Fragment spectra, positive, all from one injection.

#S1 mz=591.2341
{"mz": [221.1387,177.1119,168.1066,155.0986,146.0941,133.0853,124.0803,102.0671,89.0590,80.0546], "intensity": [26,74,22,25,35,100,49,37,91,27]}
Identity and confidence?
By mass alone: 89.0590 C4H9O2+. Retention 274 s.

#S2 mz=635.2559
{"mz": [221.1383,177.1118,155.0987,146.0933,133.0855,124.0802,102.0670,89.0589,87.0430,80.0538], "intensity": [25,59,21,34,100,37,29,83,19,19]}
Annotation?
By mass alone: 89.0589 C4H9O2+, 87.0430 C4H7O2+. Retention 275 s.

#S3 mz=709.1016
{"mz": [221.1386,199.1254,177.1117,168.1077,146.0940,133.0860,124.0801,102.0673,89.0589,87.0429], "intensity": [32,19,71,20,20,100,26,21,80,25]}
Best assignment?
By mass alone: 89.0589 C4H9O2+, 87.0429 C4H7O2+. Retention 275 s.

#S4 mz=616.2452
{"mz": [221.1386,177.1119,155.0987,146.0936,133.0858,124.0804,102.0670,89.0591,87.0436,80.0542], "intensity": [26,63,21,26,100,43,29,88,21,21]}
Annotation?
By mass alone: 89.0591 C4H9O2+, 87.0436 C4H7O2+. Retention 275 s.

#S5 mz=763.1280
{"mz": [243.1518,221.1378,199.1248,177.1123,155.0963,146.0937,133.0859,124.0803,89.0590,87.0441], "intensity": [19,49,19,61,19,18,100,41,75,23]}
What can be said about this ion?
By mass alone: 89.0590 C4H9O2+, 87.0441 C4H7O2+. Retention 276 s.

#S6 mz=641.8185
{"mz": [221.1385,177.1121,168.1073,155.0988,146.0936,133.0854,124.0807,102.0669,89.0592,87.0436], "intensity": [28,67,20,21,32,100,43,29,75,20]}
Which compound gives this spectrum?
By mass alone: 89.0592 C4H9O2+, 87.0436 C4H7O2+. Retention 276 s.

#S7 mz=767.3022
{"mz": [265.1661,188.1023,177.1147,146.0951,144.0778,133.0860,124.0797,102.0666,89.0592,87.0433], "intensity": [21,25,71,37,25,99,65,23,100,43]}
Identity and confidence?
By mass alone: 89.0592 C4H9O2+, 87.0433 C4H7O2+. Retention 277 s.

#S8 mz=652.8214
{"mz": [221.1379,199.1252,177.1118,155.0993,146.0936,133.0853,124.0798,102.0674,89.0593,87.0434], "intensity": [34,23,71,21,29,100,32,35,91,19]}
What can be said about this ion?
By mass alone: 89.0593 C4H9O2+, 87.0434 C4H7O2+. Retention 277 s.

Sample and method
Organism: Homo sapiens
Mass spectrometer: maXis
Preparation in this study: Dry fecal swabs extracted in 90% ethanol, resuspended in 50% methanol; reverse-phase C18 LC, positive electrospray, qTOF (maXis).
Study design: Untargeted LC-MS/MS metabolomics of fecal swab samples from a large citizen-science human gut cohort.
Clinical group: unhealthy (not otherwise specified)
Extract: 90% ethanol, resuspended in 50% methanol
Material: feces
Project: AmericanGut3K dataset
